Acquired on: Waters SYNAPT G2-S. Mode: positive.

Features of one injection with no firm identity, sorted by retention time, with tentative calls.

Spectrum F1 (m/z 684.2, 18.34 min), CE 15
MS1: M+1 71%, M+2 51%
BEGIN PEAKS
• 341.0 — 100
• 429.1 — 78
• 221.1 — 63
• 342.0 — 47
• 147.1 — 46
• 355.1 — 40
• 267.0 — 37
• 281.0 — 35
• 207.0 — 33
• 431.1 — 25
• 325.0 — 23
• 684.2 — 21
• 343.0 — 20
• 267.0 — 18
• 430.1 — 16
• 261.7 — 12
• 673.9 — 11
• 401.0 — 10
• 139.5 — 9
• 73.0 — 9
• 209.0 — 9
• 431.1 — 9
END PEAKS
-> Likely siloxane background ion. A better scan would help confirm this.

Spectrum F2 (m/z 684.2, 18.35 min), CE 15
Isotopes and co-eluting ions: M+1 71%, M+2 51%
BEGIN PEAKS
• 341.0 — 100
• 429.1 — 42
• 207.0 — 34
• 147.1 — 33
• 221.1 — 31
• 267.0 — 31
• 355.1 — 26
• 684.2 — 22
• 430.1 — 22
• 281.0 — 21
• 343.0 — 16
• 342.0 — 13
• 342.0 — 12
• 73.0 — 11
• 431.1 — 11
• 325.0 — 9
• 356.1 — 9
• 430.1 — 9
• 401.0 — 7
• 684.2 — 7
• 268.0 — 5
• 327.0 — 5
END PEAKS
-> Likely siloxane background ion. A better scan would help confirm this.

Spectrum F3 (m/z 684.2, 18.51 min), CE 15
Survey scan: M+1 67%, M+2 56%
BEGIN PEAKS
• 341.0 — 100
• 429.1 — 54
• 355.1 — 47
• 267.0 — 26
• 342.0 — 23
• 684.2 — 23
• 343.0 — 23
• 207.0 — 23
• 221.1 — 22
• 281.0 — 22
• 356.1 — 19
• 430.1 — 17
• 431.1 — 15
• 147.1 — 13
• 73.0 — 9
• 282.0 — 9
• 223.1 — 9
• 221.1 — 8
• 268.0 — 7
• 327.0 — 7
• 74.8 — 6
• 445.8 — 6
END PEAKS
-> Likely siloxane background ion. A better scan would help confirm this.

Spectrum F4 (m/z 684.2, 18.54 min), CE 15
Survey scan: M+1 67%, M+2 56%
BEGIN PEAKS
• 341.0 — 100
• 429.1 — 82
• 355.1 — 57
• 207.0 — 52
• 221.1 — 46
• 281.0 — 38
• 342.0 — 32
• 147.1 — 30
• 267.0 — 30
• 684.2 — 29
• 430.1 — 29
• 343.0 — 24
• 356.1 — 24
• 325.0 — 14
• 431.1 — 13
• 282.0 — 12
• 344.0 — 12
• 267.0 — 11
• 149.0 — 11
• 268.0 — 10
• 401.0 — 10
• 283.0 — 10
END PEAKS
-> Likely siloxane background ion. A better scan would help confirm this.

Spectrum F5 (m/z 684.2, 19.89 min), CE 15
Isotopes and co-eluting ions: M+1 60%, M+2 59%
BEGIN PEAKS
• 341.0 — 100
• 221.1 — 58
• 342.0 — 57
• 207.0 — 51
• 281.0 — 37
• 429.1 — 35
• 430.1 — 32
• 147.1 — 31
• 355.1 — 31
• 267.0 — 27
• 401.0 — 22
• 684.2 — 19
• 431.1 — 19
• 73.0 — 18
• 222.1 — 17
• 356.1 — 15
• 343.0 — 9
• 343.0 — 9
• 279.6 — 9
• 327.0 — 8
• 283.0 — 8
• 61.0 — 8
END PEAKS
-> Likely siloxane background ion. A better scan would help confirm this.

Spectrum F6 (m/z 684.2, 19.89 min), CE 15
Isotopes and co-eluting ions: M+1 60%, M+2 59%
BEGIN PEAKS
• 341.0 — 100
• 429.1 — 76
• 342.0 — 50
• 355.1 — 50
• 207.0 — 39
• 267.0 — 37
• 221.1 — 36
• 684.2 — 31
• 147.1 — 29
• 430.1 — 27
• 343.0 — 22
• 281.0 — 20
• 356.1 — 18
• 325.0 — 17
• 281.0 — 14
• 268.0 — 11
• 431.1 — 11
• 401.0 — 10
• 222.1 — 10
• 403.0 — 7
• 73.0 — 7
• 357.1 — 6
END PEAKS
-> Likely siloxane background ion. A better scan would help confirm this.

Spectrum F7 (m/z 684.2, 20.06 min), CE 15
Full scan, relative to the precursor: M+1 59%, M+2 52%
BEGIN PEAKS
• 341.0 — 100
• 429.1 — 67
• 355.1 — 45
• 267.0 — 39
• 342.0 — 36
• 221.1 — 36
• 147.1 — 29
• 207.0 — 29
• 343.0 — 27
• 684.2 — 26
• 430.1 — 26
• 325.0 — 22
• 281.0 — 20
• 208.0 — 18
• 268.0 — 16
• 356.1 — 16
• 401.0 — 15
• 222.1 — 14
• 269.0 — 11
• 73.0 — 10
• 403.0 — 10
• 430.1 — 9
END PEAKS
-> Likely siloxane background ion. A better scan would help confirm this.

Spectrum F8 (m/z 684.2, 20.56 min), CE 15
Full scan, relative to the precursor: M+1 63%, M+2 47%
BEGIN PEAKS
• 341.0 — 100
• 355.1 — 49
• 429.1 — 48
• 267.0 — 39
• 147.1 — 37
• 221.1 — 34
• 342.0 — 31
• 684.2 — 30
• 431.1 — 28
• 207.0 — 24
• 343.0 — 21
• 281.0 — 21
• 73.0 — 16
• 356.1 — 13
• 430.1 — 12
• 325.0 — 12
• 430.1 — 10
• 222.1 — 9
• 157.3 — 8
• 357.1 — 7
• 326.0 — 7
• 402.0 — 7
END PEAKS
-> Likely siloxane background ion. A better scan would help confirm this.

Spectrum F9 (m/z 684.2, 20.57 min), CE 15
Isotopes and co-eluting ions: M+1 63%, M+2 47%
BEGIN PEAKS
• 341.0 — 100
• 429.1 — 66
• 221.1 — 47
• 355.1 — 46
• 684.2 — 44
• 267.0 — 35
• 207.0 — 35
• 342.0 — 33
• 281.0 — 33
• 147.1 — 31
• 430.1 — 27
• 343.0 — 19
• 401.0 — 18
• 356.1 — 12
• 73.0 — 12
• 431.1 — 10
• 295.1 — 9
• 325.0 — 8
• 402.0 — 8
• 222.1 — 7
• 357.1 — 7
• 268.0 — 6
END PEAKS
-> Likely siloxane background ion. A better scan would help confirm this.

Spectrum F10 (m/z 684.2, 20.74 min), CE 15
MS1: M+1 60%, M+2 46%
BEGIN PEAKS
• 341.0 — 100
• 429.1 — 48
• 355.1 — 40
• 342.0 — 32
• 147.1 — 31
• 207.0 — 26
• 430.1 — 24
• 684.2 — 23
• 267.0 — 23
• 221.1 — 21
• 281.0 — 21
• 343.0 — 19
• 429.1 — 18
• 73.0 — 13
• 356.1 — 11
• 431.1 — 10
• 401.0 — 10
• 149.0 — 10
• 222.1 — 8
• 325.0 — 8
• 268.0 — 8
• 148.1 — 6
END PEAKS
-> Likely siloxane background ion. A better scan would help confirm this.

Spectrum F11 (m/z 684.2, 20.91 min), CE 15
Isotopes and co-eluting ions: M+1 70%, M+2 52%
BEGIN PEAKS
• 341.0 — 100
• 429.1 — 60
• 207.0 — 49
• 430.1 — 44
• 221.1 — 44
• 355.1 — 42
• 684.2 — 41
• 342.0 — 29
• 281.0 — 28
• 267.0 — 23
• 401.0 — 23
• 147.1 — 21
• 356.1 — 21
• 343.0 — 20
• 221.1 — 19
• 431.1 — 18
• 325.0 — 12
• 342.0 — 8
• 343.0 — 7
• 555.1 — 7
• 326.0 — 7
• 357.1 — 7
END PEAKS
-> Likely siloxane background ion. A better scan would help confirm this.

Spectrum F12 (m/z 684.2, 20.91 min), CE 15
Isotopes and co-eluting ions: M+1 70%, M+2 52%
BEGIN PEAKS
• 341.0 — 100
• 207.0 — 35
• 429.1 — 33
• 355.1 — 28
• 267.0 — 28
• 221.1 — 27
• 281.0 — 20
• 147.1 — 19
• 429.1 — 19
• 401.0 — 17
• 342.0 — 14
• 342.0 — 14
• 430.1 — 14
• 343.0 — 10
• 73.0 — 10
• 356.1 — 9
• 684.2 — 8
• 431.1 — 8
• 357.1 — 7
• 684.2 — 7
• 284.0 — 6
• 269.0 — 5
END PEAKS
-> Likely siloxane background ion. A better scan would help confirm this.

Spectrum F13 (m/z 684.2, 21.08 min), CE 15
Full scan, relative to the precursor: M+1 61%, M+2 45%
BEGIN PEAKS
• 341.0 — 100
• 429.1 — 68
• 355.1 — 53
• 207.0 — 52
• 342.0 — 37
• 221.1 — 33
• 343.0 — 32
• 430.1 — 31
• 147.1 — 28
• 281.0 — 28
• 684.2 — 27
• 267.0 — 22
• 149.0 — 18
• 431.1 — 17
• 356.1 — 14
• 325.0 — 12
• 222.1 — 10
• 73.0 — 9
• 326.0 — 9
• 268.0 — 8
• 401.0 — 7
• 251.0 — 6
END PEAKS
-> Likely siloxane background ion. A better scan would help confirm this.

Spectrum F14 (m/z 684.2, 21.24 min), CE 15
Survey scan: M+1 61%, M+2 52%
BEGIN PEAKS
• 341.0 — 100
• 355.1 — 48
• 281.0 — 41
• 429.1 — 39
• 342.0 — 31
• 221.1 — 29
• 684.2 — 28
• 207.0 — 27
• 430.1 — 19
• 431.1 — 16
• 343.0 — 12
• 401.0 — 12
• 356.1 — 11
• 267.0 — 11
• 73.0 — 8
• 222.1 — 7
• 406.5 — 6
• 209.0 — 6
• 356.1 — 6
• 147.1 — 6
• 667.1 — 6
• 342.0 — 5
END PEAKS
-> Likely siloxane background ion. A better scan would help confirm this.

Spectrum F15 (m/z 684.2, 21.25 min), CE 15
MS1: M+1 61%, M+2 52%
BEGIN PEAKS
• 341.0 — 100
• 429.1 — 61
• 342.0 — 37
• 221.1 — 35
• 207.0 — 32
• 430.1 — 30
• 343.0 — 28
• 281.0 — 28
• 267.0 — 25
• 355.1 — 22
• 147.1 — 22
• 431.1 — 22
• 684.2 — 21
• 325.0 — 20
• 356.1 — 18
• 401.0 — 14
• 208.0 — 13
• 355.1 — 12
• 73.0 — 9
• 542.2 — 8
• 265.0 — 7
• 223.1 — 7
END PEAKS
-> Likely siloxane background ion. A better scan would help confirm this.
